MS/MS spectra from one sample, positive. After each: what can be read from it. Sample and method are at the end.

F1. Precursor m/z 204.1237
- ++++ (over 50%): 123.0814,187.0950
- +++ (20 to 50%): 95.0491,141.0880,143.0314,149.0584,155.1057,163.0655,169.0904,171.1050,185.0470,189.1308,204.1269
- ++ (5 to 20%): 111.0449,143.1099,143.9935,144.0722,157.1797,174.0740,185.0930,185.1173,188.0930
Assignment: Ion formula C9H18NO4+; adduct and structure open. Some main peaks are unassigned, so the spectrum may be mixed. Elutes at 2.3 min.

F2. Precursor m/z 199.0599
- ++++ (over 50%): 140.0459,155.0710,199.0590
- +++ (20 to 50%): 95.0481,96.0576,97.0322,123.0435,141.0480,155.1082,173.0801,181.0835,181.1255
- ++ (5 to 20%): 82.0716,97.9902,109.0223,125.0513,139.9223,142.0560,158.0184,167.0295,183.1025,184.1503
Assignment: [M+H]+ of C9H10O5; best candidate, uncertain: Syringic acid, COc1cc(C(=O)O)cc(OC)c1O. Some main peaks are unassigned, so the spectrum may be mixed. Elutes at 2.3 min.

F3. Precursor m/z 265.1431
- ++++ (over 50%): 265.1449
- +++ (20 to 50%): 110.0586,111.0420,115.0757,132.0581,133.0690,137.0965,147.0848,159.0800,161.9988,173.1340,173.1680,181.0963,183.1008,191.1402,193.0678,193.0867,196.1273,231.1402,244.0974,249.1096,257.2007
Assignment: Best ion formula, uncertain: C15H21O4+. Some main peaks are unassigned, so the spectrum may be mixed. Elutes at 2.5 min.

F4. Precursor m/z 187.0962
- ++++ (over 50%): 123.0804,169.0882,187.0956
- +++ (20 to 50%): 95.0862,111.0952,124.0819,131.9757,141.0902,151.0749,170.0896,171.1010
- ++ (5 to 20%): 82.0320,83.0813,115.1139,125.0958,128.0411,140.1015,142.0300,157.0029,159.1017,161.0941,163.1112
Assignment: Likely formula C9H14O4 ([M+H]+, ion C9H15O4+). Some main peaks are unassigned, so the spectrum may be mixed. Elutes at 2.4 min.

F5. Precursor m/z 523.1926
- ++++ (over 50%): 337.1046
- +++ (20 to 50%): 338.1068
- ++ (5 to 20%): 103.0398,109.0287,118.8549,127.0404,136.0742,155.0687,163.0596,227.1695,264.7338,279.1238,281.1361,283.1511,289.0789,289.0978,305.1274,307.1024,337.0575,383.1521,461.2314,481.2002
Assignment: Small ions: 109.0287 C6H5O2+, 103.0398 C4H7O3+. Elutes at 2.5 min.

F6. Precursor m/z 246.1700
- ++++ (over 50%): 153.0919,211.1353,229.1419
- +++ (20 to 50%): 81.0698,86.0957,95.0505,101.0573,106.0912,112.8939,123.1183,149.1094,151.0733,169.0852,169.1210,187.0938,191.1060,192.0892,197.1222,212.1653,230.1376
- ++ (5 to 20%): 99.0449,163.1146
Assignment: Ion formula C12H24NO4+; adduct and structure open. Elutes at 2.4 min.

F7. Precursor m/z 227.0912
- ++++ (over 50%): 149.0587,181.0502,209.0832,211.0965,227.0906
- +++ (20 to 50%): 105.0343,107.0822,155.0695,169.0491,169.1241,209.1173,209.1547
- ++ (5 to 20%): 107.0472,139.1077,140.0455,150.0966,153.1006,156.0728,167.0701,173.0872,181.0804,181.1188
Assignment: Ion formula C11H15O5+; adduct and structure open. Elutes at 2.5 min.

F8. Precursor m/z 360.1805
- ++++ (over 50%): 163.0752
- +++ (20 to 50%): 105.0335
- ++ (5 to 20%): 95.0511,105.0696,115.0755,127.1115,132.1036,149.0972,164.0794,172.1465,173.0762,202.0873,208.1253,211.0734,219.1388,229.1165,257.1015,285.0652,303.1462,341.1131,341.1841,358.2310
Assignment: Best ion formula, uncertain: C20H26NO5+. Elutes at 2.4 min.
Ranked candidates for C20H22O5 [M+NH4]+: 30% Di(propylene glycol) dibenzoate, CC(COCC(C)OC(=O)c1ccccc1)OC(=O)c1ccccc1; 5% 2-(2-benzoyloxypropoxy)propyl benzoate, CC(COC(=O)c1ccccc1)OCC(C)OC(=O)c1ccccc1; 3% 3-(2-benzoyloxypropoxy)propyl benzoate, CC(COCCCOC(=O)c1ccccc1)OC(=O)c1ccccc1; 3% 2-(1-benzoyloxypropan-2-yloxy)propyl benzoate, CC(COC(=O)c1ccccc1)OC(C)COC(=O)c1ccccc1; 59% none of these
Peak assignments: 105.0335 C7H5O+; 105.0696 C8H9+; 115.0755 C6H11O2+; 127.1115 C8H15O+; 163.0752 C10H11O2+ loss of C10H15NO3; 202.0873 C12H12NO2+ loss of C8H14O3; 219.1388 C14H19O2+ loss of C6H7NO3; 303.1462 C17H21NO4+•

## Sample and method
Organism: Homo sapiens
MS platform: maXis
Preparation in this study: Swabs of body sites and surfboard extracted; C18 reversed-phase LC-MS in positive mode on a maXis QTOF.
Material: skin swab: Eye
Method: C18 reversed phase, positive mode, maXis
Study: Surferbiome Ireland
